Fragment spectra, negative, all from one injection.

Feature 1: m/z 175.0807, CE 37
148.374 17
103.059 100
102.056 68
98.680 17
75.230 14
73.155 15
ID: Likely formula C8H16O2S ([M-H]-, ion C8H15O2S-). Much of the strong signal is not assigned to this ion. tR 5.0 min.

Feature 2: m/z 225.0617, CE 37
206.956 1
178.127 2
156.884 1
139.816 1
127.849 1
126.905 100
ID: Best ion formula, uncertain: C7H13O8-. Much of the strong signal is not assigned to this ion. The spectrum may be mixed. tR 5.2 min.

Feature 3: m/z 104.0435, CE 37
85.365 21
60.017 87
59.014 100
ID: Ion formula C4H7O3-; adduct and structure open. What was isolated is the M+1 isotope of that ion. tR 5.7 min.

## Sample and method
Species: Mus musculus
Acquired on: Thermo Q Exactive Plus Orbitrap
Time: 60 min after glutamine
Genotype: wild type
Treatment: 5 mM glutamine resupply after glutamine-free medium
Material: primary hepatocytes
This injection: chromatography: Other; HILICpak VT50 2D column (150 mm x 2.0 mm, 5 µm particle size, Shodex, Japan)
Dataset: GLS2KO vs WT mouse hepatocytes
Repository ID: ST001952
